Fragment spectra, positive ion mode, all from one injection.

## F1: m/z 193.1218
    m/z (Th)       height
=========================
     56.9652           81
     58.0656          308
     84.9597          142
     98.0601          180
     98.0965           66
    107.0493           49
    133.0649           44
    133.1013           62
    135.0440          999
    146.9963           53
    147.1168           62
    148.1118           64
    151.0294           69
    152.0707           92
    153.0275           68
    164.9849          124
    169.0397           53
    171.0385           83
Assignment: Ion C12H17O2+, likely [M+H]+ of C12H16O2; structure open. Elutes at 0.2 min.
Candidates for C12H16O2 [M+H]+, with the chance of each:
Benzyl isovalerate, CC(C)CC(=O)OCc1ccccc1 0.25
Dimethylbenzylcarbinyl acetate, CC(=O)OC(C)(C)Cc1ccccc1 0.11
none of these 0.64

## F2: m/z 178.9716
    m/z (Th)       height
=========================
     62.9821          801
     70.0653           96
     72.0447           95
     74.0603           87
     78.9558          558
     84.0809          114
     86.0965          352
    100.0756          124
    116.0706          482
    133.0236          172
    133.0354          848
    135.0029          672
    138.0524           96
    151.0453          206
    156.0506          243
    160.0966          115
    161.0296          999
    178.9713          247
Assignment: No formula scored well. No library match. Elutes at 0.3 min.

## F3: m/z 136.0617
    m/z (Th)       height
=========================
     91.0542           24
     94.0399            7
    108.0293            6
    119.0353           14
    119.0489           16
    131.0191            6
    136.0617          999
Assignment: Mass differences fit NH3 to 119.0353. Ion formula C5H6N5+; adduct and structure open. Elutes at 0.3 min.

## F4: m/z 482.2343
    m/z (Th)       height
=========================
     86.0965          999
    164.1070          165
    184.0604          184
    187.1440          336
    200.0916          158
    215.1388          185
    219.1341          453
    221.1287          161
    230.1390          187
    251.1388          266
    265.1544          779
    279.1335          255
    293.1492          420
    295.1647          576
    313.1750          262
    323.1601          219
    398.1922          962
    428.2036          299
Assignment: Mass differences fit 3 H2O to 428.2036. Low-mass fragments fit 86.0965 C5H12N+. Commonly read as 86.0965 (leucine or isoleucine immonium), though other structures fit. No formula scored well. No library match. Elutes at 0.4 min.

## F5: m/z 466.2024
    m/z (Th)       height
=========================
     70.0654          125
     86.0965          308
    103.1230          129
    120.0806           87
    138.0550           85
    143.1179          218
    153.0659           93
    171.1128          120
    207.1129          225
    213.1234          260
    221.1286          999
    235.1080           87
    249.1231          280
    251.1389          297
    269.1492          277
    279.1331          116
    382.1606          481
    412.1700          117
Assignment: Mass differences fit 3 H2O to 412.1700. Ion formula probably C18H32N3O11+. Elutes at 0.4 min.

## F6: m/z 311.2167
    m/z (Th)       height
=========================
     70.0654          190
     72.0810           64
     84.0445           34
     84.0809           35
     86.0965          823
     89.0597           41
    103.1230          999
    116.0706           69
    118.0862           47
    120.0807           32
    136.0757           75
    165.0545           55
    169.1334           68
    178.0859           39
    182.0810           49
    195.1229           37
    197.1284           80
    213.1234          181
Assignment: Low-mass fragments fit 103.1230 C5H15N2+, 86.0965 C5H12N+, 72.0810 C4H10N+, 70.0654 C4H8N+. Commonly read as 86.0965 (leucine or isoleucine immonium), 70.0654 (proline immonium), though other structures fit. No formula scored well. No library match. Elutes at 0.5 min.

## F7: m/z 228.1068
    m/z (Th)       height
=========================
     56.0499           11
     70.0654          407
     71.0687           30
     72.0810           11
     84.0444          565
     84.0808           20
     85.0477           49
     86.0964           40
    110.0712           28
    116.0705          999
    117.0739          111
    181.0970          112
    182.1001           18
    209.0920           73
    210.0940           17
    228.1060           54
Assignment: [M+H]+ of C10H14N2O4; a weak lead is PyroGlu-Pro, O=C1CCC(C(=O)N2CCCC2C(=O)O)N1 or something close to it. The selected precursor is its M+1 isotope peak. Elutes at 0.5 min.

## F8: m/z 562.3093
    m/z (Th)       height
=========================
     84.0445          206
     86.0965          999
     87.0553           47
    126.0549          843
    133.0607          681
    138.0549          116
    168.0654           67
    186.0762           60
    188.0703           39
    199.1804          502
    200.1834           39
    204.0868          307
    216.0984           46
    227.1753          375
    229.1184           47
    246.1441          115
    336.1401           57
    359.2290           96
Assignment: Low-mass fragments fit 86.0965 C5H12N+, 84.0445 C4H6NO+. Commonly read as 86.0965 (leucine or isoleucine immonium), 84.0445 (glutamate or glutamine fragment), though other structures fit. No formula scored well. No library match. Elutes at 0.9 min.

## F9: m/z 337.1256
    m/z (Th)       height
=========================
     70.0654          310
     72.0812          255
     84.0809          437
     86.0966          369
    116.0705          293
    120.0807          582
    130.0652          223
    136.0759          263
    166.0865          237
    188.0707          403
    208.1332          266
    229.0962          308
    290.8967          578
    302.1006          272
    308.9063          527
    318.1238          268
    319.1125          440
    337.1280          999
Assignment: Low-mass fragments fit 136.0759 C8H10NO+, 130.0652 C9H8N+, 120.0807 C8H10N+, 116.0705 C5H10NO2+, 86.0966 C5H12N+, 84.0809 C5H10N+, 72.0812 C4H10N+, 70.0654 C4H8N+. Commonly read as 136.0759 (tyrosine immonium), 130.0652 (indole methylene), 120.0807 (phenylalanine immonium), though other structures fit. No formula scored well. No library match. Elutes at 1.0 min.

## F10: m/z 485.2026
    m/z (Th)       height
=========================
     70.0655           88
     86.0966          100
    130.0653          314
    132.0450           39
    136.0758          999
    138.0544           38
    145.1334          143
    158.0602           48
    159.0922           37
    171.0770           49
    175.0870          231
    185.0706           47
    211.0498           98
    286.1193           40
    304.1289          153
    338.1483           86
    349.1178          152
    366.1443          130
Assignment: Main product ions: 175.0870 C10H11N2O+, 136.0758 C8H10NO+, 130.0653 C9H8N+. Ion formula probably C24H29N4O7+. Elutes at 1.9 min.

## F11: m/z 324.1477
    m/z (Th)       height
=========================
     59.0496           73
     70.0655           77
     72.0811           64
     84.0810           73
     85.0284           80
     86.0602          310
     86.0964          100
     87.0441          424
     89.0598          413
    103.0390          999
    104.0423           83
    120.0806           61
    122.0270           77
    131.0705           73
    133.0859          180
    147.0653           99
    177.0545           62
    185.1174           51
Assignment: Ranked ion formulas (unconfirmed): C13H26NO6S+ (score 0.55, explains 90%). The first would be C13H25NO6S as [M+H]+. If C13H26NO6S+: main product ions: 103.0390 C4H7O3+, 89.0598 C4H9O2+, 87.0441 C4H7O2+, 86.0602 C4H8NO+. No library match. Elutes at 2.0 min.

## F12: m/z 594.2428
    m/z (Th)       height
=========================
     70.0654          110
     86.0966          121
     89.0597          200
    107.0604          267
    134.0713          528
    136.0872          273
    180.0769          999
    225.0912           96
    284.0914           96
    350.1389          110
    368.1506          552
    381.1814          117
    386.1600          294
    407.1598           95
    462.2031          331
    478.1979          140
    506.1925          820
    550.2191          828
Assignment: Mass differences fit C5H8O4 to 462.2031. Low-mass fragments fit 107.0604 C6H7N2+, 89.0597 C4H9O2+, 86.0966 C5H12N+, 70.0654 C4H8N+. Commonly read as 89.0597 (polyethylene glycol unit), though other structures fit. No formula scored well. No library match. Elutes at 2.3 min.

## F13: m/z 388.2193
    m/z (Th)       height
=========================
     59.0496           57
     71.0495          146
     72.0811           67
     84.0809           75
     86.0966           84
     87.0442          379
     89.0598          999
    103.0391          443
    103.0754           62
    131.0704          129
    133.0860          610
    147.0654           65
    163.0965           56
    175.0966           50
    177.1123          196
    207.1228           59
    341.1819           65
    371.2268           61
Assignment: Assigned ions: 177.1123 C8H17O4+, 131.0704 C6H11O3+, 103.0391 C4H7O3+, 89.0598 C4H9O2+, 87.0442 C4H7O2+, 71.0495 C4H7O+. Ion formula probably C15H34NO10+. Elutes at 2.3 min.
Candidates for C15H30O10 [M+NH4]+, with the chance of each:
O=C(O)OCCOCCOCCOCCOCCOCCOCCO 0.11
none of these 0.89

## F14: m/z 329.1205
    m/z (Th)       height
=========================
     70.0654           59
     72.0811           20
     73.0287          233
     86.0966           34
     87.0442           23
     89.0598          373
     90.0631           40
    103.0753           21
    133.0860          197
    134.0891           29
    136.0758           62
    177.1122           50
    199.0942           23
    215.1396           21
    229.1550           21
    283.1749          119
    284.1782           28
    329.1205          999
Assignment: Low-mass fragments fit 136.0758 C8H10NO+, 89.0598 C4H9O2+, 87.0442 C4H7O2+, 86.0966 C5H12N+, 73.0287 C3H5O2+, 72.0811 C4H10N+, 70.0654 C4H8N+. Commonly read as 136.0758 (tyrosine immonium), 89.0598 (polyethylene glycol unit), 70.0654 (proline immonium), though other structures fit. No formula scored well. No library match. Elutes at 2.3 min.

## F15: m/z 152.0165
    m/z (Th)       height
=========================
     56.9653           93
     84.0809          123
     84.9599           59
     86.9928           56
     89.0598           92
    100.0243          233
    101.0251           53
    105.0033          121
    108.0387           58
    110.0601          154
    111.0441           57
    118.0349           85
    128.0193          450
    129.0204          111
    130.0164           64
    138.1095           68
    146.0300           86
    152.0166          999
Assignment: No formula scored well. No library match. Elutes at 2.4 min.

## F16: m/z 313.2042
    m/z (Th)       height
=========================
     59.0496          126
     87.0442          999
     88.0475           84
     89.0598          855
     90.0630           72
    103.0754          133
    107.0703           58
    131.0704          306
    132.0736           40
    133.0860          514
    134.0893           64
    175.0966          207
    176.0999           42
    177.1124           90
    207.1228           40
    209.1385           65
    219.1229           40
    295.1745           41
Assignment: Low-mass fragments fit 107.0703 C4H11O3+, 89.0598 C4H9O2+, 87.0442 C4H7O2+, 59.0496 C3H7O+. Commonly read as 89.0598 (polyethylene glycol unit), though other structures fit. No formula scored well. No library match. Elutes at 2.5 min.

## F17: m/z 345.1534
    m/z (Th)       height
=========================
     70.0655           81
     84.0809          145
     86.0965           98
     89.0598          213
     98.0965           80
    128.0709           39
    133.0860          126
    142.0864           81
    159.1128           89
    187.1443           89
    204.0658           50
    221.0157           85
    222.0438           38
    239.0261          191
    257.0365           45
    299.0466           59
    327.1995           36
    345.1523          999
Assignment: Low-mass fragments fit 142.0864 C7H12NO2+, 128.0709 C6H10NO2+, 98.0965 C6H12N+, 89.0598 C4H9O2+, 86.0965 C5H12N+, 84.0809 C5H10N+, 70.0655 C4H8N+. Commonly read as 89.0598 (polyethylene glycol unit), 86.0965 (leucine or isoleucine immonium), 84.0809 (lysine or pipecolate immonium), though other structures fit. No formula scored well. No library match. Elutes at 2.6 min.

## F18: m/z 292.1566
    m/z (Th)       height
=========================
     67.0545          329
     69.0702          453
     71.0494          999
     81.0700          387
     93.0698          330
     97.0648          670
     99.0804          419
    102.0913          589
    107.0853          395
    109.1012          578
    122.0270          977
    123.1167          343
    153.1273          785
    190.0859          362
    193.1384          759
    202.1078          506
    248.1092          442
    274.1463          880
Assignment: Mass differences fit H2O to 274.1463. Ion C13H26NO4S+, likely [M+H]+ of C13H25NO4S; structure open. Elutes at 2.9 min.

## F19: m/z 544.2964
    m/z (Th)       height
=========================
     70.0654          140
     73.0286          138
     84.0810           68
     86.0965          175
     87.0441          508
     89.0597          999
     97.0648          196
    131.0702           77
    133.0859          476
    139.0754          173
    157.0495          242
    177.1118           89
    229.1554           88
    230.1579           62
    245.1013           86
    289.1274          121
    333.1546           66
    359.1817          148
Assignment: Low-mass fragments fit 89.0597 C4H9O2+, 87.0441 C4H7O2+, 86.0965 C5H12N+, 84.0810 C5H10N+, 73.0286 C3H5O2+, 70.0654 C4H8N+. Commonly read as 89.0597 (polyethylene glycol unit), 86.0965 (leucine or isoleucine immonium), though other structures fit. No formula scored well. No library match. Elutes at 3.2 min.

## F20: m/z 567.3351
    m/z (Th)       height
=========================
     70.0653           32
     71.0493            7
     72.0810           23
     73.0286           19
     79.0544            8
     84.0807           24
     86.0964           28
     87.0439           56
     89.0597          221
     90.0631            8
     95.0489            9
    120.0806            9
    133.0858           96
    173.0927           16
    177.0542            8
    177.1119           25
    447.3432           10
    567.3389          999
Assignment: Low-mass fragments fit 89.0597 C4H9O2+, 87.0439 C4H7O2+, 86.0964 C5H12N+, 84.0807 C5H10N+, 73.0286 C3H5O2+, 72.0810 C4H10N+, 70.0653 C4H8N+. Commonly read as 89.0597 (polyethylene glycol unit), though other structures fit. No formula scored well. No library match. Elutes at 3.5 min.

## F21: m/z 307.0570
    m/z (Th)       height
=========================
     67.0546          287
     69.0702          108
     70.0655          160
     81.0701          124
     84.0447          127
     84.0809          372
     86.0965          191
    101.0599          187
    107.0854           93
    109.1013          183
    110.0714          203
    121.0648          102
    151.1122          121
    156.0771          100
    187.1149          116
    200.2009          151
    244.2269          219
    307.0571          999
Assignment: Low-mass fragments fit 109.1013 C8H13+, 101.0599 C5H9O2+, 86.0965 C5H12N+, 84.0809 C5H10N+, 84.0447 C4H6NO+, 81.0701 C6H9+, 70.0655 C4H8N+, 67.0546 C5H7+. Commonly read as 86.0965 (leucine or isoleucine immonium), 84.0809 (lysine or pipecolate immonium), 84.0447 (glutamate or glutamine fragment), though other structures fit. No formula scored well. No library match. Elutes at 3.8 min.

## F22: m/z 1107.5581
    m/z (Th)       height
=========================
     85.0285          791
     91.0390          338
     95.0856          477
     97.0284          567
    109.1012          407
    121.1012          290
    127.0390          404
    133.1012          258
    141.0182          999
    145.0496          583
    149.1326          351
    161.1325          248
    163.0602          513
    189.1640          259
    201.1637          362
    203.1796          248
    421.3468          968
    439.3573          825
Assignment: Assigned ions: 421.3468 C30H45O+, 141.0182 C6H5O4+. [M+H]+ of C53H86O24; a weak lead is CC1(C)CC2C3=CCC4C5(C)CCC(OC6OC(C(=O)O)C(O)C(O)C6OC6OC(CO)C(O)C(O)C6OC6OC(CO)C(O)C(O)C6O)C(C)(CO)C5CCC4(C)C3(C)CCC2(C)C(OC2OCC(O)C(O)C2O)C1O or something close to it. Class: Prenol lipids. Elutes at 3.8 min.
Candidates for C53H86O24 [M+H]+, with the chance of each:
Soyasaponin A2, CC1(C)CC2C3=CCC4C5(C)CCC(OC6OC(C(=O)O)C(O)C(O)C6OC6OC(CO)C(O)C(O)C6O)C(C)(CO)C5CCC4(C)C3(C)CCC2(C)C(OC2OCC(O)C(OC3OC(CO)C(O)C(O)C3O)C2O)C1O 0.30
CC1(C)CC2C3=CCC4C5(C)CCC(OC6OC(C(=O)O)C(O)C(O)C6OC6OC(CO)C(O)C(O)C6O)C(C)(CO)C5CCC4(C)C3(C)CCC2(C)C(OC2OCC(O)C(O)C2OC2OC(CO)C(O)C(O)C2O)C1O 0.12
CC1(C)CC2C3=CCC4C5(C)CCC(OC6OC(C(=O)O)C(O)C(O)C6OC6OC(CO)C(O)C(O)C6OC6OC(CO)C(O)C(O)C6O)C(C)(CO)C5CCC4(C)C3(C)CCC2(C)C(OC2OCC(O)C(O)C2O)C1O 0.06
CC1(C)CC(O)C2(CO)C(O)CC3(C)C(=CCC4C5(C)CCC(OC6OC(C(=O)O)C(O)C(OC7OCC(O)C(O)C7OC7OC(CO)C(O)C(O)C7O)C6OC6OC(CO)C(O)C(O)C6O)C(C)(C)C5CCC43C)C2C1 0.06
none of these 0.46

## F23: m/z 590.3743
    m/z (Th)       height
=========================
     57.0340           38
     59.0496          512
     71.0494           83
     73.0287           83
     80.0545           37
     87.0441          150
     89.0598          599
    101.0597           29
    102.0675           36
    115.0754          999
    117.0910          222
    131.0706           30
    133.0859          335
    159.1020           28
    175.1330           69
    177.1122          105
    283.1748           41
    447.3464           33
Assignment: Ion formula probably C26H56NO13+. Elutes at 3.9 min.
Candidates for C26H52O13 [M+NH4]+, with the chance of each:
C=COCCOCCOCCOCCOCCOCCOCCOCCOCCOCCOCCOCCO 0.34
CC(C)(C)OC(=O)COCCOCCOCCOCCOCCOCCOCCOCCOCCOCCO 0.04
none of these 0.62

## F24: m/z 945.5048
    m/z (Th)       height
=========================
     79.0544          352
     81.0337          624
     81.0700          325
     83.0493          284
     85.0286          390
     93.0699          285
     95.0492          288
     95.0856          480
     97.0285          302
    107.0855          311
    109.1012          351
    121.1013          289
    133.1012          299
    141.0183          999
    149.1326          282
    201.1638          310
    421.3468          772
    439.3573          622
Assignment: Ion C47H77O19+, likely [M+H]+ of C47H76O19; structure open. Elutes at 4.0 min.
Candidates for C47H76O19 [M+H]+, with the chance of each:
Kudzusaponin SA2, CC1(C)CC2C3=CCC4C5(C)CCC(OC6OC(C(=O)O)C(O)C(O)C6OC6OC(CO)C(O)C(O)C6O)C(C)(CO)C5CCC4(C)C3(C)CCC2(C)C(OC2OCC(O)C(O)C2O)C1O 0.15
none of these 0.85

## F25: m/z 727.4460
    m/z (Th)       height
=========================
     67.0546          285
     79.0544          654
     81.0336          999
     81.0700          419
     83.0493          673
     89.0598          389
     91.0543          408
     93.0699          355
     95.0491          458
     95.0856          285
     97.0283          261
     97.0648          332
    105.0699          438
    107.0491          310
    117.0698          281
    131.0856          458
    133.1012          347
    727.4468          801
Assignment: Low-mass fragments fit 131.0856 C10H11+, 105.0699 C8H9+, 95.0856 C7H11+, 93.0699 C7H9+, 91.0543 C7H7+, 89.0598 C4H9O2+, 81.0700 C6H9+, 79.0544 C6H7+. Commonly read as 91.0543 (benzyl or tropylium), 89.0598 (polyethylene glycol unit), though other structures fit. Ranked ion formulas (unconfirmed): C35H67O15+ (score 0.33, explains 100%). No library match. Elutes at 4.1 min.

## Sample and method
Sample origin: Homo sapiens
Mass spectrometer: Q Exactive
Study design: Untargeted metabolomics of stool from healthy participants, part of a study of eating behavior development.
Material: stool
Method: C18 RP-UHPLC, Q Exactive, positive mode
Extract: ethanol-water (9:1)
Clinical group: healthy
Dataset: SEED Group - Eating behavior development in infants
